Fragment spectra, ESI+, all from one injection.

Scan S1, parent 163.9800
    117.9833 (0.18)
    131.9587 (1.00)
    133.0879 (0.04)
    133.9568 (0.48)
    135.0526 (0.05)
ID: Likely inorganic or metal-containing ion. A better scan would help confirm this. (p = 0.78). It comes off at 988 s.

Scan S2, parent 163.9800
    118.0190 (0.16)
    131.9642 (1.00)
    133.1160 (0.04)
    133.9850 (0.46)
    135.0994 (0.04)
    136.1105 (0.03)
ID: Likely inorganic or metal-containing ion. A better scan would help confirm this. (p = 0.78). It comes off at 989 s.

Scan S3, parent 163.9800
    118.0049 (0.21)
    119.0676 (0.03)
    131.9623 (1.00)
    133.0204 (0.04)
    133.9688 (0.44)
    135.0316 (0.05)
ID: Likely inorganic or metal-containing ion. A better scan would help confirm this. (p = 0.78). It comes off at 990 s.

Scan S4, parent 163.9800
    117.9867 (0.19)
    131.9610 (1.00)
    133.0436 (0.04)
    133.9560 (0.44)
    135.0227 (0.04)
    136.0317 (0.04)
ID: Likely inorganic or metal-containing ion. A better scan would help confirm this. (p = 0.78). It comes off at 991 s.

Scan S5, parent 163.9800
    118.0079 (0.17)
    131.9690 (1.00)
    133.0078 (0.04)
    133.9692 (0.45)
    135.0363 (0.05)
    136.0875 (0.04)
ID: Likely inorganic or metal-containing ion. A better scan would help confirm this. (p = 0.78). It comes off at 992 s.

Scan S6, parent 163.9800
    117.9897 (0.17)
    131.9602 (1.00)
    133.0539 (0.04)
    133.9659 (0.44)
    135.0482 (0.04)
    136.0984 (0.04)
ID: Likely inorganic or metal-containing ion. A better scan would help confirm this. (p = 0.78). It comes off at 993 s.

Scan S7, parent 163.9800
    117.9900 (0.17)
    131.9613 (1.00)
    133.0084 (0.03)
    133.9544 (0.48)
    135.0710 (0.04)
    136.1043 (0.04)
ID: Likely inorganic or metal-containing ion. A better scan would help confirm this. (p = 0.78). It comes off at 994 s.

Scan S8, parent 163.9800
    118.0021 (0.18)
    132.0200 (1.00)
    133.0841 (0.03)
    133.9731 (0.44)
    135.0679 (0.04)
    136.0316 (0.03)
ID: Likely inorganic or metal-containing ion. A better scan would help confirm this. (p = 0.78). It comes off at 995 s.

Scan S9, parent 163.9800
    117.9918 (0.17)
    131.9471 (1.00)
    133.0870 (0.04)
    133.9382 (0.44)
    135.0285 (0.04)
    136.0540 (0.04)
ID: Probably not a sample metabolite as such: iron adduct ion, FeC6H6NO+. A better scan would help confirm this. (p = 0.89). It comes off at 996 s.

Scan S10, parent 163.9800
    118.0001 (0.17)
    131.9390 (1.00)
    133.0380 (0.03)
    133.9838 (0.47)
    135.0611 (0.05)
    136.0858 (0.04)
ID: Likely inorganic or metal-containing ion. A better scan would help confirm this. (p = 0.78). It comes off at 997 s.

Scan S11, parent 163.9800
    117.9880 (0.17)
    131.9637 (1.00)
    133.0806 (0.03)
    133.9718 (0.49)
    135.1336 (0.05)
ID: Likely inorganic or metal-containing ion. A better scan would help confirm this. (p = 0.78). It comes off at 999 s.

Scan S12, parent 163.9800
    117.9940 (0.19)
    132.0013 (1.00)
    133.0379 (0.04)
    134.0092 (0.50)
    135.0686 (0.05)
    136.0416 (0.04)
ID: Likely inorganic or metal-containing ion. A better scan would help confirm this. (p = 0.78). It comes off at 1000 s.

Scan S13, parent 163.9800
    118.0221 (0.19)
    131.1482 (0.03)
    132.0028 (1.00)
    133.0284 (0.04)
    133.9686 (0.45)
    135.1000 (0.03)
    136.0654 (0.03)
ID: Likely inorganic or metal-containing ion. A better scan would help confirm this. (p = 0.78). It comes off at 1001 s.

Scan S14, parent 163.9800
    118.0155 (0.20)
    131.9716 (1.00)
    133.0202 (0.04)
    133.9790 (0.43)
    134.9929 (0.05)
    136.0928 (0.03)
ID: Likely inorganic or metal-containing ion. A better scan would help confirm this. (p = 0.78). It comes off at 1002 s.

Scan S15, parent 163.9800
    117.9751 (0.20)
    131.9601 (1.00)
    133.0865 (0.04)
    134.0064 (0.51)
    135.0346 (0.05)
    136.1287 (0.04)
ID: Likely inorganic or metal-containing ion. A better scan would help confirm this. (p = 0.78). It comes off at 1003 s.

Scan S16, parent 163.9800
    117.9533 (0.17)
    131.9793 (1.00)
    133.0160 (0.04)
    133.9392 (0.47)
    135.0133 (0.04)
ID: Likely inorganic or metal-containing ion. (p = 0.80). It comes off at 1004 s.

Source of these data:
Sample origin: Homo sapiens
Instrument: LTQ Orbitrap Velos (Thermo Scientific)
Study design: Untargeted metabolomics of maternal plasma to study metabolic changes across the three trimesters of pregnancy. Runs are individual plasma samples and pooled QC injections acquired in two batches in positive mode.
Material: maternal plasma
Data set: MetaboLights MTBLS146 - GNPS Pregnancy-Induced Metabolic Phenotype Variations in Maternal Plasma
